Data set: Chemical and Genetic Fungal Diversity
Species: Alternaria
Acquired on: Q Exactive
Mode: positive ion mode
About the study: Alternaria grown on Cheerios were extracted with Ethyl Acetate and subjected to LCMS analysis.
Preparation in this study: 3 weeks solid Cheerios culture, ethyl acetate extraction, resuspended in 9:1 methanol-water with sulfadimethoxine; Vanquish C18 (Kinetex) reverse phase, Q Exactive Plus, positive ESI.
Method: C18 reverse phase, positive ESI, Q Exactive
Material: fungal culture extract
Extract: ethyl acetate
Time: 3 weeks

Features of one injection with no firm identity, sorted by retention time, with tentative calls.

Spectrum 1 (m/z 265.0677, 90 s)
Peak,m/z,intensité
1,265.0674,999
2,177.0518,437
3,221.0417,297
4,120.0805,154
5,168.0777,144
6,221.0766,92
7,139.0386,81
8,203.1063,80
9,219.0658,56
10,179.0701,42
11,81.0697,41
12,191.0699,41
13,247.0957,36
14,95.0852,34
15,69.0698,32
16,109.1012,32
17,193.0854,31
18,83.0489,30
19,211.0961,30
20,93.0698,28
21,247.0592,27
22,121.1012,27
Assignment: By mass alone: 139.0386 C7H7O3+, 109.1012 C8H13+, 95.0852 C7H11+, 93.0698 C7H9+, 83.0489 C5H7O+, 81.0697 C6H9+, 69.0698 C5H9+. No confident formula. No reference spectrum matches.

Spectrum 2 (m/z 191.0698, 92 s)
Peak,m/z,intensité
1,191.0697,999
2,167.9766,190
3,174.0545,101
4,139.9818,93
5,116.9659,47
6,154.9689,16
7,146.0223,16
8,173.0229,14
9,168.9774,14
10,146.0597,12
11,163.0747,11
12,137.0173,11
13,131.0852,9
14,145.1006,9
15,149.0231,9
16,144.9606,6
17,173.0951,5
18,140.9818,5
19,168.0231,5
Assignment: Ion formula probably C11H11O3+. A better scan would help confirm this.

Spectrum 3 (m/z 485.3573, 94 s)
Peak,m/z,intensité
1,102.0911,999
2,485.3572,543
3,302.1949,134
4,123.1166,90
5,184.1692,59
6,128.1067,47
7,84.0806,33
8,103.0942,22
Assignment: [M+H]+ of C26H48N2O6, probably CC1(C)CC(OC(=O)CCC(=O)OC2CC(C)(C)N(CCO)C(C)(C)C2)CC(C)(C)N1CCO. Likely class: Piperidines.
Ranked candidates for C26H48N2O6 [M+H]+: 0.72 CC1(C)CC(OC(=O)CCC(=O)OC2CC(C)(C)N(CCO)C(C)(C)C2)CC(C)(C)N1CCO; 0.04 CCON1C(C)(C)CC(OC(=O)CCC(=O)OC2CC(C)(C)N(OCC)C(C)(C)C2)CC1(C)C; 0.24 not listed
Assigned peaks: 102.0911 C5H12NO+; 123.1166 C9H15+; 128.1067 C7H14NO+; 184.1692 C11H22NO+ from *C1CC(C)(C)N(CCO)C(C)(C)C1; 302.1949 C15H28NO5+ from *OC(=O)CCC(=O)OC1CC(C)(C)N(CCO)C(C)(C)C1; 485.3572 precursor

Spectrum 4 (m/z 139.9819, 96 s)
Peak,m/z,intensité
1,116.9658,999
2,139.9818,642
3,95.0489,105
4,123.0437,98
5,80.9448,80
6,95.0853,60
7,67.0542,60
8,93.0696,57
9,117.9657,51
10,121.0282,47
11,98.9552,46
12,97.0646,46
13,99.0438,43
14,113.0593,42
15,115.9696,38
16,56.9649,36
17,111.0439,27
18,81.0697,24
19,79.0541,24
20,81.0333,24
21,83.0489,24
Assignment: No confident formula. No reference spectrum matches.

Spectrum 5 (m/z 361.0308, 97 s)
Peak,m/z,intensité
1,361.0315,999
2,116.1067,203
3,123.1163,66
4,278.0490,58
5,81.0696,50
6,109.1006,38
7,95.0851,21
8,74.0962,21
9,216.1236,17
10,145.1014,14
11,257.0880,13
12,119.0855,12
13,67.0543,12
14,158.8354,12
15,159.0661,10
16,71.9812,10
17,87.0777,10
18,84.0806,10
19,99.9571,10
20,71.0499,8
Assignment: Ion formula probably C15H14KO8+. This ion alone may not settle the call.

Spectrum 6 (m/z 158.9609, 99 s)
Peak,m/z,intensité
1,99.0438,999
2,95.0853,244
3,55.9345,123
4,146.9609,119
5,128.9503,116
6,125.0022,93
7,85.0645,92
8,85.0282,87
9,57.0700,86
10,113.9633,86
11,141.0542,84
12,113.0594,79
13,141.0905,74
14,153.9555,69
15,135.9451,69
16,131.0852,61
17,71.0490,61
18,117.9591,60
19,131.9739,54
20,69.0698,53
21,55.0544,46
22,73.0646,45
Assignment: Reads as iron adduct ion (FeC3H5NO3+).

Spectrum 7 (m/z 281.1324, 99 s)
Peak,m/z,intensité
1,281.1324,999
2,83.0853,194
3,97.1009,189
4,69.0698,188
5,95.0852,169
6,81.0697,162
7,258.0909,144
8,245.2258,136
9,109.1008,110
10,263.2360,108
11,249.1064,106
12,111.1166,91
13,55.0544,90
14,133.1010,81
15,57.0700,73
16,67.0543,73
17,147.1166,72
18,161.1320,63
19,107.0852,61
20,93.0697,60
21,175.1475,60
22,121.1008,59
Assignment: Likely formula C9H18N6O3 ([M+Na]+, ion C9H18N6NaO3+). This ion alone may not settle the call.
Assigned peaks: 55.0544 C4H7+; 57.0700 C4H9+; 67.0543 C5H7+; 69.0698 C5H9+; 249.1064 C8H14N6NaO2+ (CH4O lost); 281.1324 precursor

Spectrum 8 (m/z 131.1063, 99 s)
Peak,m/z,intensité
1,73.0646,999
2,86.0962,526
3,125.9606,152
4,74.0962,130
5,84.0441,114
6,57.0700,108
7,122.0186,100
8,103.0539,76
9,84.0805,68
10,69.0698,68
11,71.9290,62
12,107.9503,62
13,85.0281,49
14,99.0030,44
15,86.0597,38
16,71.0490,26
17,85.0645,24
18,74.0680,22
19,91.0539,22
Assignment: By mass alone: 86.0962 C5H12N+, 84.0805 C5H10N+, 74.0962 C4H12N+, 73.0646 C4H9O+, 69.0698 C5H9+, 57.0700 C4H9+. Possible markers: 86.0962 (leucine or isoleucine immonium). No confident formula. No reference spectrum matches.

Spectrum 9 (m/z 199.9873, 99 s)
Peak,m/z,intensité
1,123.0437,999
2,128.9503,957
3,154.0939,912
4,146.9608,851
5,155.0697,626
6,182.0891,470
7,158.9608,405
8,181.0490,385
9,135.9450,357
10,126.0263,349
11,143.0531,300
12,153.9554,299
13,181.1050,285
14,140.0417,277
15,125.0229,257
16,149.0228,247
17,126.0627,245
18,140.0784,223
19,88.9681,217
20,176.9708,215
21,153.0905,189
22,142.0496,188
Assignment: Reads as iron adduct ion (FeC5H8N2O3+). A better scan would help confirm this.

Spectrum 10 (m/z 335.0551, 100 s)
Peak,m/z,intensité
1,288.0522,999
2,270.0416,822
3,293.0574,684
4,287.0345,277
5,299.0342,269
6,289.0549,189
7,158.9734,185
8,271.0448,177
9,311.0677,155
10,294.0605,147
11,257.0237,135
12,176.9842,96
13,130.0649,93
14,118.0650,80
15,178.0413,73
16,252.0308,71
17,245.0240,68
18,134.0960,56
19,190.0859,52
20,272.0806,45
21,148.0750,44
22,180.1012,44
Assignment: Likely formula C13H16Cl2N2O4 ([M+H]+, ion C13H17Cl2N2O4+).

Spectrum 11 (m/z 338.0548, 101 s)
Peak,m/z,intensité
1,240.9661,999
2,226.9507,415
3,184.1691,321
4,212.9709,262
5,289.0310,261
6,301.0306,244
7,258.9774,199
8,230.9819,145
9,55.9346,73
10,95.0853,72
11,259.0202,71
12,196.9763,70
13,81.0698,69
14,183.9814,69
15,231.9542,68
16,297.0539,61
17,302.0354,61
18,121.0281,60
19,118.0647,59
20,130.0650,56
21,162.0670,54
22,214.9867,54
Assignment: Reads as inorganic or metal-containing ion. A better scan would help confirm this.

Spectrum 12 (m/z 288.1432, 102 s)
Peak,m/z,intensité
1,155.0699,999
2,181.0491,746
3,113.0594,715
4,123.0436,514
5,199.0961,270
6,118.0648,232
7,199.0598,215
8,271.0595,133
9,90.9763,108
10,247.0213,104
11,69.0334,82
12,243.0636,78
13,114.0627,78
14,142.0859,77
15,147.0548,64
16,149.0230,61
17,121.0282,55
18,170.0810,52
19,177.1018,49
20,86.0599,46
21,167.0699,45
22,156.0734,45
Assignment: By mass alone: 170.0810 C8H12NO3+, 155.0699 C8H11O3+, 142.0859 C7H12NO2+, 123.0436 C7H7O2+, 118.0648 C8H8N+, 113.0594 C6H9O2+, 69.0334 C4H5O+. Tentative formulas, best first: C13H22NO6+, score 0.32. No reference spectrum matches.

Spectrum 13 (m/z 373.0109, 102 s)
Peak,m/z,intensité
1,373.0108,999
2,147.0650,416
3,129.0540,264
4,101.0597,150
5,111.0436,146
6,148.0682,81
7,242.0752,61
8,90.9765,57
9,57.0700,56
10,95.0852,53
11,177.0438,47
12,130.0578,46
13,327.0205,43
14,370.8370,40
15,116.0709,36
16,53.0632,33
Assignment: By mass alone: 147.0650 C6H11O4+, 129.0540 C6H9O3+, 116.0709 C5H10NO2+, 111.0436 C6H7O2+, 101.0597 C5H9O2+, 95.0852 C7H11+, 57.0700 C4H9+. No confident formula. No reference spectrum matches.

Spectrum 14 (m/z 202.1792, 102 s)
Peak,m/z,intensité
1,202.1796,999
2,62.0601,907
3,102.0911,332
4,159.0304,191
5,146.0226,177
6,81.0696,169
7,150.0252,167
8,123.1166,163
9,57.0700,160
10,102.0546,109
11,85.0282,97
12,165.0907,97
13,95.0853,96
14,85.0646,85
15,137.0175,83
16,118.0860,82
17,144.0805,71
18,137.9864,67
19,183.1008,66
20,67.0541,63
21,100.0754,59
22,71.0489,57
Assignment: Likely formula C11H23NO2 ([M+H]+, ion C11H24NO2+). A better scan would help confirm this.
Ranked candidates for C11H23NO2 [M+H]+: 0.32 4-Hydroxy-1-(2-hydroxyethyl)-2,2,6,6-tetramethylpiperidine, CC1(C)CC(O)CC(C)(C)N1CCO; 0.09 N-(2-hydroxyethyl)nonanamide, CCCCCCCCC(=O)NCCO; 0.03 N-(2-hydroxyethyl)-7-methyloctanamide, CC(C)CCCCCC(=O)NCCO; 0.56 not listed
Assigned peaks: 57.0700 C4H9+ (C7H15NO2 lost); 62.0601 C2H8NO+ (C9H16O lost); 67.0541 C5H7+ (C6H17NO2 lost); 71.0489 C4H7O+ (C7H17NO lost); 81.0696 C6H9+ (C5H15NO2 lost); 85.0282 C4H5O2+ (C7H19N lost); 85.0646 C5H9O+ (C6H15NO lost); 95.0853 C7H11+ (C4H13NO2 lost); 100.0754 C5H10NO+ (C6H14O lost); 102.0546 C4H8NO2+ (C7H16 lost); 102.0911 C5H12NO+ (C6H12O lost); 118.0860 C5H12NO2+ (C6H12 lost); 123.1166 C9H15+ (C2H9NO2 lost); 202.1796 precursor

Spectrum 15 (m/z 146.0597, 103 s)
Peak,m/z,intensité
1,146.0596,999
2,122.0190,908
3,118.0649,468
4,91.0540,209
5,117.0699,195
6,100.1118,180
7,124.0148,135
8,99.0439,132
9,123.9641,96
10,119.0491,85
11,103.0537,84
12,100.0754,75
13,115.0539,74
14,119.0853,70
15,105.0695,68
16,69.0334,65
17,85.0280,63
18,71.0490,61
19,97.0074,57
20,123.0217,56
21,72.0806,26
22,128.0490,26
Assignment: Ion formula probably C9H8NO+.

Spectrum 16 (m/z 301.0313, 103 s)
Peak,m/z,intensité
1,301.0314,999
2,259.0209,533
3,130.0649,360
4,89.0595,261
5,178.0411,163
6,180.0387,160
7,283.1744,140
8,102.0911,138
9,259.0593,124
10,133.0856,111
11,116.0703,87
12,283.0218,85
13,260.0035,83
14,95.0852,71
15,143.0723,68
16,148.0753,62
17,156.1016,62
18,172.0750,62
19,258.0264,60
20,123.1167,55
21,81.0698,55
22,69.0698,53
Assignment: Likely formula C13H10O7 ([M+Na]+, ion C13H10NaO7+).

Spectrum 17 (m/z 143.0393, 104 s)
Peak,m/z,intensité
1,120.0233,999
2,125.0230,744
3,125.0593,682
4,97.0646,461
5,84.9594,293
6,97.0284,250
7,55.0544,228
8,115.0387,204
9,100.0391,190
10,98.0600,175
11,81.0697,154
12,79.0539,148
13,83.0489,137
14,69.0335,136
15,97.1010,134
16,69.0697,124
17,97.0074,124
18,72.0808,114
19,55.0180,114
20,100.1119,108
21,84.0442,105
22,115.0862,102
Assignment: By mass alone: 98.0600 C5H8NO+, 97.0646 C6H9O+, 84.0442 C4H6NO+, 83.0489 C5H7O+, 81.0697 C6H9+, 79.0539 C6H7+, 69.0697 C5H9+, 69.0335 C4H5O+. No confident formula. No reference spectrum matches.

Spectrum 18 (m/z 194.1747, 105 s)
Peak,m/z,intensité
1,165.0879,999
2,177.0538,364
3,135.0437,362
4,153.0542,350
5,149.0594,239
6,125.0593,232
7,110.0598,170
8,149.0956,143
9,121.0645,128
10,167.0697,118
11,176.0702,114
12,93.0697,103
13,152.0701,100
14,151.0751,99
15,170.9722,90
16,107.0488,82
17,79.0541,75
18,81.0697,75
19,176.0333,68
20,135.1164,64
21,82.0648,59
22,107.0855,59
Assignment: No confident formula. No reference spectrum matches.

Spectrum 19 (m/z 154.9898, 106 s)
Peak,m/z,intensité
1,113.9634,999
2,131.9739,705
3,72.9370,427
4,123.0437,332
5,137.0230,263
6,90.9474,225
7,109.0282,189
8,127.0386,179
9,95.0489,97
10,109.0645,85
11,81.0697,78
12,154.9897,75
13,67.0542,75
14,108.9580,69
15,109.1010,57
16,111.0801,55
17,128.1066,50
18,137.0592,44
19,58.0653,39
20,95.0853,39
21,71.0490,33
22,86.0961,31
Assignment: Reads as iron adduct ion (FeC4H7N2O+).

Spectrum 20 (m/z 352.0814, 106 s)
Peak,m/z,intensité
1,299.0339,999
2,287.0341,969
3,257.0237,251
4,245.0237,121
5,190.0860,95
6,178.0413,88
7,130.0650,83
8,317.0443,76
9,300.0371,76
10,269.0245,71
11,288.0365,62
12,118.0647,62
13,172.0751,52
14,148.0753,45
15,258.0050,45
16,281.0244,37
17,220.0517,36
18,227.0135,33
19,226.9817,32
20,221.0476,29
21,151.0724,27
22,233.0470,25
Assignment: Tentatively CC(=O)Nc1ccc(C(O)C(CO)NC(=O)C(Cl)Cl)cc1 (C13H16Cl2N2O4, [M+NH4]+). Likely class: Benzene and substituted derivatives.
Ranked candidates for C13H16Cl2N2O4 [M+NH4]+: 0.67 CC(=O)Nc1ccc(C(O)C(CO)NC(=O)C(Cl)Cl)cc1; 0.03 CC(=O)Nc1cccc(C(O)C(CO)NC(=O)C(Cl)Cl)c1 (in silico); 0.30 not listed
Assigned peaks: 118.0647 C8H8N+; 130.0650 C9H8N+; 148.0753 C9H10NO+; 172.0751 C11H10NO+ (C2H10Cl2N2O3 lost); 178.0413 C10H9ClN+ (C3H11ClN2O4 lost); 190.0860 C11H12NO2+ (C2H8Cl2N2O2 lost); 245.0237 C10H11Cl2N2O+ (C3H9NO3 lost); 257.0237 C11H11Cl2N2O+ (C2H9NO3 lost); 269.0245 C12H11Cl2N2O+ (CH9NO3 lost); 287.0341 C12H13Cl2N2O2+ (CH7NO2 lost); 299.0339 C13H13Cl2N2O2+ (2 H2O + NH3 lost); 317.0443 C13H15Cl2N2O3+ (H2O + NH3 lost)

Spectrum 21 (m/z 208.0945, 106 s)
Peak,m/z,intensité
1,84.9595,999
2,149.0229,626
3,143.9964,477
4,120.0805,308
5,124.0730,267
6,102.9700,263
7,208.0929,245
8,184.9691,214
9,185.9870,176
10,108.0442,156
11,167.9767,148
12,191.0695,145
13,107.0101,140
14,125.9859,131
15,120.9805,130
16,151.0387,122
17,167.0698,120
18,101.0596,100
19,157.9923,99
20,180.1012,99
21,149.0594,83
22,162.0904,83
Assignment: Ion formula probably C9H15NNaO3+. This ion alone may not settle the call. Much of the strong signal is not assigned to this ion.

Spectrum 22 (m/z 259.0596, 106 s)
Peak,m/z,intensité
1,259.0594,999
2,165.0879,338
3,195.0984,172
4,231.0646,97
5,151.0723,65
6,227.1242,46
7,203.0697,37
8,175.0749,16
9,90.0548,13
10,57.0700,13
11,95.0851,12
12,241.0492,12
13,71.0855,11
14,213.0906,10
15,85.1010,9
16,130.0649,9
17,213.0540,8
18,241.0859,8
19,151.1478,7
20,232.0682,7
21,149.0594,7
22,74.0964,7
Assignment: Composition C14H11O5+; not identified further. A better scan would help confirm this.
